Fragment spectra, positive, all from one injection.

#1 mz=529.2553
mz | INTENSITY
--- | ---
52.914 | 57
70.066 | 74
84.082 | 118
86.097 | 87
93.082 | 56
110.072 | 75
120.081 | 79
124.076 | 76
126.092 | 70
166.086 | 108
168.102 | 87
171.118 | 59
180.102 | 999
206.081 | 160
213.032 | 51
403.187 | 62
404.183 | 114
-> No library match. No confident formula. Small ions: 171.118 C13H15+, 126.092 C7H12NO+, 124.076 C7H10NO+, 120.081 C8H10N+, 110.072 C5H8N3+, 86.097 C5H12N+, 84.082 C5H10N+, 70.066 C4H8N+. Retention 3.6 min.

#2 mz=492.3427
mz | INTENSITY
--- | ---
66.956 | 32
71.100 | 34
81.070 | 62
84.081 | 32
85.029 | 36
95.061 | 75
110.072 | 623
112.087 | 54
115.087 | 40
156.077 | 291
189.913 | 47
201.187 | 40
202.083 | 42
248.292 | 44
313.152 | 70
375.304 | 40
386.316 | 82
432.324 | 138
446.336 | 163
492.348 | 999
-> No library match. Tentative formulas, best first: C27H46N3O5+ 0.76. Top candidate: [M+H]+ of C27H45N3O5. If C27H46N3O5+: fragments: 432.324 C25H42N3O3+, 386.316 C24H40N3O+, 202.083 C7H12N3O4+, 156.077 C6H10N3O2+, 115.087 C5H11N2O+, 112.087 C5H10N3+, 110.072 C5H8N3+, 95.061 C5H7N2+, 85.029 C4H5O2+, 84.081 C5H10N+, 81.070 C6H9+. Precursor loses C2H4O2 to 432.324. Retention 4.1 min.

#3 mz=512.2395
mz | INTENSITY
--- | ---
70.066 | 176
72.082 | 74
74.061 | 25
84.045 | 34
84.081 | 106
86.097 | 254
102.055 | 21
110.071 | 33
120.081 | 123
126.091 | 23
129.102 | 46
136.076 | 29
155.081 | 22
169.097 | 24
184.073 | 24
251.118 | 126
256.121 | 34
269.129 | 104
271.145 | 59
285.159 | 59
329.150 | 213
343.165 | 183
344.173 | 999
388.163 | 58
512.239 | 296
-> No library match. Tentative formulas, best first: C27H34N3O7+ 0.20. Small ions: 120.081 C8H10N+, 86.097 C5H12N+, 84.081 C5H10N+, 72.082 C4H10N+, 70.066 C4H8N+. Often a marker: 70.066 (proline immonium); isomers are possible. Retention 2.9 min.

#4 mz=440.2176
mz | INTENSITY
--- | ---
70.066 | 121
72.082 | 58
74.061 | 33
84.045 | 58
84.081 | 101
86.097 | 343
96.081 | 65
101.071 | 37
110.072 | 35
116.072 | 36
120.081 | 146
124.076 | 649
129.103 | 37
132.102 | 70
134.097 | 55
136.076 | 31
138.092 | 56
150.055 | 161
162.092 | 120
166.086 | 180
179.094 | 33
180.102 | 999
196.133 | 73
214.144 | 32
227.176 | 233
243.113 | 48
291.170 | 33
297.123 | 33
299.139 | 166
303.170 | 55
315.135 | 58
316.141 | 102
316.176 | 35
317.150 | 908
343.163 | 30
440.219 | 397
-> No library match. Tentative formulas, best first: C24H30N3O5+ 0.72. Top candidate: [M+H]+ of C24H29N3O5. If C24H30N3O5+: peaks explained: 317.150 C17H21N2O4+, 315.135 C17H19N2O4+, 303.170 C17H23N2O3+, 299.139 C17H19N2O3+, 243.113 C14H15N2O2+, 227.176 C12H23N2O2+, 196.133 C11H18NO2+, 180.102 C10H14NO2+, 166.086 C9H12NO2+, 162.092 C10H12NO+, 150.055 C8H8NO2+, 138.092 C8H12NO+, 134.097 C9H12N+, 132.102 C6H14NO2+, 124.076 C7H10NO+, 120.081 C8H10N+, 96.081 C6H10N+, 86.097 C5H12N+, 84.081 C5H10N+, 84.045 C4H6NO+, 72.082 C4H10N+, 70.066 C4H8N+. Retention 3.0 min.

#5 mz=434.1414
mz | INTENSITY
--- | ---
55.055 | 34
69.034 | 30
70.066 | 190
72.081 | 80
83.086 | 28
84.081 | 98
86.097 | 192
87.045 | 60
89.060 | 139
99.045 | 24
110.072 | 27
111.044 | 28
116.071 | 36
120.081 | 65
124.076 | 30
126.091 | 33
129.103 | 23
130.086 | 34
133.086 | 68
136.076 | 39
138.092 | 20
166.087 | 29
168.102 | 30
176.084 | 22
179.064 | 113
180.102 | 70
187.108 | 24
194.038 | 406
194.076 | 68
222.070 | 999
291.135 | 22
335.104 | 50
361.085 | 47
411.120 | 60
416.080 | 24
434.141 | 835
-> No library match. Tentative formulas, best first: C17H28N3O6S2+ 0.41. Small ions: 133.086 C6H13O3+, 120.081 C8H10N+, 89.060 C4H9O2+, 87.045 C4H7O2+, 86.097 C5H12N+, 84.081 C5H10N+, 72.081 C4H10N+, 70.066 C4H8N+. Often a marker: 86.097 (leucine or isoleucine immonium), 70.066 (proline immonium); isomers are possible. Retention 3.0 min.

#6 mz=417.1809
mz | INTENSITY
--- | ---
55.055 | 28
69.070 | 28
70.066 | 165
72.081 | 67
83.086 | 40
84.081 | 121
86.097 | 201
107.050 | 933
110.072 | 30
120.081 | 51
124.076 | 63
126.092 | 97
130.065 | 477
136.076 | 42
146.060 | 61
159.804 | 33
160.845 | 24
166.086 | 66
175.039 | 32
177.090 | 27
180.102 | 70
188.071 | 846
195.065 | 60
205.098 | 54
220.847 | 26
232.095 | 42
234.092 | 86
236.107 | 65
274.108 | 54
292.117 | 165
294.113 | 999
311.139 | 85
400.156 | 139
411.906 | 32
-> Likely formula C25H24N2O4 ([M+H]+, ion C25H25N2O4+). Retention 3.2 min.
Peaks:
70.066 = C4H8N+
72.081 = C4H10N+
83.086 = C6H11+
84.081 = C5H10N+
86.097 = C5H12N+
107.050 = C7H7O+
120.081 = C8H10N+
124.076 = C7H10NO+
126.092 = C7H12NO+
130.065 = C9H8N+
136.076 = C8H10NO+
146.060 = C9H8NO+
166.086 = C9H12NO2+
180.102 = C10H14NO2+
188.071 = C11H10NO2+
195.065 = C10H11O4+
205.098 = C11H13N2O2+
234.092 = C16H12NO+
236.107 = C16H14NO+
274.108 = C15H16NO4+
294.113 = C18H16NO3+
311.139 = C18H19N2O3+
400.156 = C25H22NO4+ (loss of NH3)

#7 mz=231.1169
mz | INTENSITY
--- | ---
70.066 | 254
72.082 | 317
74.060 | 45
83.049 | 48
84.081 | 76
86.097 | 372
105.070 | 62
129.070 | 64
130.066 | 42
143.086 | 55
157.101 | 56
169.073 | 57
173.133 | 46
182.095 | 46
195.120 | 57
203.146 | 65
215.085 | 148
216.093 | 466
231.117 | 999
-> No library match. Tentative formulas, best first: C10H19N2O2S+ 0.31. Small ions: 143.086 C11H11+, 86.097 C5H12N+, 84.081 C5H10N+, 83.049 C5H7O+, 74.060 C3H8NO+, 72.082 C4H10N+, 70.066 C4H8N+. Often a marker: 86.097 (leucine or isoleucine immonium), 84.081 (lysine or pipecolate immonium), 70.066 (proline immonium); isomers are possible. Retention 2.9 min.

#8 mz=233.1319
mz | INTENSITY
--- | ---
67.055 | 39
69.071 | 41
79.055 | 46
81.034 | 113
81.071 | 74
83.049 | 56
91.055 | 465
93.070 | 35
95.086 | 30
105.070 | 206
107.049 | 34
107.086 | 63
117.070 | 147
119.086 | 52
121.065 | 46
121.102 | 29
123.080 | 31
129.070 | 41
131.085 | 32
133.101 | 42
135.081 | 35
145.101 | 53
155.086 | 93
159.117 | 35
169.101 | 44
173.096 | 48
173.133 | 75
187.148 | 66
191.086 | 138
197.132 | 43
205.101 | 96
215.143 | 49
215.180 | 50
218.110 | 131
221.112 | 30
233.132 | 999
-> Best ion formula, uncertain: C18H17+. Retention 3.8 min.
Peaks:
67.055 = C5H7+
69.071 = C5H9+
79.055 = C6H7+
81.071 = C6H9+
91.055 = C7H7+
93.070 = C7H9+
95.086 = C7H11+
105.070 = C8H9+
107.086 = C8H11+
117.070 = C9H9+
119.086 = C9H11+
129.070 = C10H9+
131.085 = C10H11+
133.101 = C10H13+
145.101 = C11H13+ (loss of C7H4)
155.086 = C12H11+ (loss of C6H6)
169.101 = C13H13+ (loss of C5H4)
191.086 = C15H11+ (loss of C3H6)
205.101 = C16H13+ (loss of C2H4)
218.110 = C17H14+•
233.132 = precursor

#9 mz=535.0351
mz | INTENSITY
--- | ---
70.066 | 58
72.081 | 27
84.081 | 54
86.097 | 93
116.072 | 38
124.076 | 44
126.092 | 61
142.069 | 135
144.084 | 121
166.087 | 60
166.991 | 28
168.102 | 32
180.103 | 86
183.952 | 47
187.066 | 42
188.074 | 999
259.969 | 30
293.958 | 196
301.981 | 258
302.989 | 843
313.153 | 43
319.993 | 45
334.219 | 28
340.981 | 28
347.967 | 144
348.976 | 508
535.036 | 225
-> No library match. No confident formula. Small ions: 166.087 C9H12NO2+, 126.092 C7H12NO+, 86.097 C5H12N+, 84.081 C5H10N+, 70.066 C4H8N+. Retention 3.5 min.

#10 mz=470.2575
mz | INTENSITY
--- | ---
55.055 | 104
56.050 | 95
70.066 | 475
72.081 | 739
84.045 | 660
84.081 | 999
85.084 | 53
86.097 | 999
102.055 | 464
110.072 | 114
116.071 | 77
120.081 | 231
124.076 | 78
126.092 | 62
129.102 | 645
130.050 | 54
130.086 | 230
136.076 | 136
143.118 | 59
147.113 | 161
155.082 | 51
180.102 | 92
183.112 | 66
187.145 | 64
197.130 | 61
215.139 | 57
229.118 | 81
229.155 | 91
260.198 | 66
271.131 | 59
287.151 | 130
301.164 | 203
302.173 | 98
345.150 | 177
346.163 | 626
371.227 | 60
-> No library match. No confident formula. Small ions: 155.082 C7H11N2O2+, 147.113 C6H15N2O2+, 143.118 C7H15N2O+, 136.076 C8H10NO+, 130.050 C5H8NO3+, 129.102 C6H13N2O+, 126.092 C7H12NO+, 124.076 C7H10NO+, 120.081 C8H10N+, 116.071 C5H10NO2+, 110.072 C5H8N3+, 102.055 C4H8NO2+, 86.097 C5H12N+, 84.081 C5H10N+, 84.045 C4H6NO+, 72.081 C4H10N+, 70.066 C4H8N+, 56.050 C3H6N+, 55.055 C4H7+. Often a marker: 120.081 (phenylalanine immonium), 86.097 (leucine or isoleucine immonium), 84.081 (lysine or pipecolate immonium); isomers are possible. Retention 3.0 min.

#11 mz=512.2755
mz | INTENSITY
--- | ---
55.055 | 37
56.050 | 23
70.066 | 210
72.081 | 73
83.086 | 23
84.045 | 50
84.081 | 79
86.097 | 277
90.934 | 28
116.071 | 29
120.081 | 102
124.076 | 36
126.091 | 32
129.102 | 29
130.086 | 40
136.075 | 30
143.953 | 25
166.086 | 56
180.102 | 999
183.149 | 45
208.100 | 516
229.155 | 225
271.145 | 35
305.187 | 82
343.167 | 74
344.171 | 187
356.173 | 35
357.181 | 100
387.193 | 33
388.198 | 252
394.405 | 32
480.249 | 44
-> Best ion formula, uncertain: C25H42N3O6S+. Retention 3.1 min.
Peaks:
70.066 = C4H8N+
72.081 = C4H10N+
84.045 = C4H6NO+
84.081 = C5H10N+
86.097 = C5H12N+
120.081 = C8H10N+
166.086 = C9H12NO2+
180.102 = C10H14NO2+
183.149 = C10H19N2O+
208.100 = C8H18NO3S+
229.155 = C11H21N2O3+
305.187 = C17H25N2O3+

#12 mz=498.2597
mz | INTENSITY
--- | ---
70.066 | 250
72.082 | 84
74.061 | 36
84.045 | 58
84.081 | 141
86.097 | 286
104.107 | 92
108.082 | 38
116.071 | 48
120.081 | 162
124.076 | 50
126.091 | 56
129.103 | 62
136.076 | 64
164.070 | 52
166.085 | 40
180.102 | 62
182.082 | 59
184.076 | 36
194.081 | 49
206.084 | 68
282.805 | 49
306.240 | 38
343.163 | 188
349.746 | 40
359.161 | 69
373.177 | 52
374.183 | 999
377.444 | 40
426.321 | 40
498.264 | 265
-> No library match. Tentative formulas, best first: C27H36N3O6+ 0.33. Small ions: 136.076 C8H10NO+, 129.103 C6H13N2O+, 126.091 C7H12NO+, 120.081 C8H10N+, 104.107 C5H14NO+, 86.097 C5H12N+, 84.081 C5H10N+, 84.045 C4H6NO+, 70.066 C4H8N+. Often a marker: 120.081 (phenylalanine immonium), 70.066 (proline immonium); isomers are possible. Retention 3.2 min.

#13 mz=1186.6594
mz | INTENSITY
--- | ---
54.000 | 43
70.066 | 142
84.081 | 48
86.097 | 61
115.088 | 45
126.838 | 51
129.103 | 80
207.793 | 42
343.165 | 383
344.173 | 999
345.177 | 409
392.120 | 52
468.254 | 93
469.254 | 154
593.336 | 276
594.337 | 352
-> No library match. No confident formula. Small ions: 129.103 C6H13N2O+, 70.066 C4H8N+. Retention 3.4 min.

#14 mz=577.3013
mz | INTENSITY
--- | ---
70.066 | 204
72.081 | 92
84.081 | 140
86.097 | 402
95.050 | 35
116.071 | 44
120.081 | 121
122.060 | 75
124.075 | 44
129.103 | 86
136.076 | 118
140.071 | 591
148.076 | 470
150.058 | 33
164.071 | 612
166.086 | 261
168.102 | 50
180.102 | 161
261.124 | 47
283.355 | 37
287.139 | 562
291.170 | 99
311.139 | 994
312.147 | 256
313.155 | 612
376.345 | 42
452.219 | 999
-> Best ion formula, uncertain: C32H41N4O6+. Retention 3.3 min.
Peaks:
70.066 = C4H8N+
72.081 = C4H10N+
84.081 = C5H10N+
86.097 = C5H12N+
116.071 = C5H10NO2+
120.081 = C8H10N+
122.060 = C7H8NO+
129.103 = C6H13N2O+
136.076 = C8H10NO+
140.071 = C7H10NO2+
148.076 = C9H10NO+
164.071 = C9H10NO2+
166.086 = C9H12NO2+
168.102 = C9H14NO2+
180.102 = C10H14NO2+
261.124 = C14H17N2O3+
287.139 = C16H19N2O3+
291.170 = C16H23N2O3+
311.139 = C18H19N2O3+
312.147 = C18H20N2O3+•
313.155 = C18H21N2O3+
452.219 = C25H30N3O5+

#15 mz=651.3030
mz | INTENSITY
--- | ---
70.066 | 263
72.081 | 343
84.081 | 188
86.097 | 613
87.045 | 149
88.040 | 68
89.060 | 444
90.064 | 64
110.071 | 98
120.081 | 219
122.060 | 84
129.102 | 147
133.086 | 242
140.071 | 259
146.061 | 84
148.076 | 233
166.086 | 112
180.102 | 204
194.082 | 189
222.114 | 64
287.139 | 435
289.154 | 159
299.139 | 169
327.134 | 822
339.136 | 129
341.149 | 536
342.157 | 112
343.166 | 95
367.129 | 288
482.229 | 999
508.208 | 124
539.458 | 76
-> Best ion formula, uncertain: C34H43N4O9+. Retention 3.2 min.
Peaks:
70.066 = C4H8N+
72.081 = C4H10N+
84.081 = C5H10N+
86.097 = C5H12N+
87.045 = C4H7O2+
88.040 = C3H6NO2+
110.071 = C5H8N3+
120.081 = C8H10N+
122.060 = C7H8NO+
129.102 = C6H13N2O+
140.071 = C7H10NO2+
146.061 = C9H8NO+
148.076 = C9H10NO+
166.086 = C9H12NO2+
180.102 = C10H14NO2+
194.082 = C10H12NO3+
222.114 = C12H16NO3+
287.139 = C16H19N2O3+
289.154 = C16H21N2O3+
299.139 = C17H19N2O3+
327.134 = C18H19N2O4+
339.136 = C19H19N2O4+
341.149 = C19H21N2O4+
342.157 = C16H24NO7+
343.166 = C19H23N2O4+
367.129 = C20H19N2O5+
482.229 = C26H32N3O6+
508.208 = C27H30N3O7+

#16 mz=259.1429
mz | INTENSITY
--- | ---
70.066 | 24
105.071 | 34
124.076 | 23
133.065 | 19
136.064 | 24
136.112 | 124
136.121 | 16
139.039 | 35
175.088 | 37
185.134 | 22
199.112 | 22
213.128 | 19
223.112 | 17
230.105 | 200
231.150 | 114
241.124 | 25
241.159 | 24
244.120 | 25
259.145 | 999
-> Best ion formula, uncertain: C15H19N2O2+. A better scan would help confirm this. Retention 3.5 min.
Peaks:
70.066 = C4H8N+
105.071 = C8H9+
124.076 = C7H10NO+
133.065 = C9H9O+
136.064 = C7H8N2O+•
136.112 = C9H14N+
175.088 = C10H11N2O+ (loss of C5H8O)
185.134 = C14H17+ (loss of CH2N2O2)
199.112 = C14H15O+ (loss of CH4N2O)
230.105 = C13H14N2O2+•
231.150 = C14H19N2O+ (loss of CO)
259.145 = precursor

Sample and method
Sample origin: Homo sapiens
MS platform: Q Exactive
This injection: treatment: anti-inflammatory diet; material: feces; clinical group: rheumatoid arthritis; time: visit T2; extract: methanol-water (1:1); method: C18 reverse phase, ESI positive, Q Exactive
Data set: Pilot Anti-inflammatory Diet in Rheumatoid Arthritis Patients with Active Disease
Tags: rheumatoid arthritis, diet
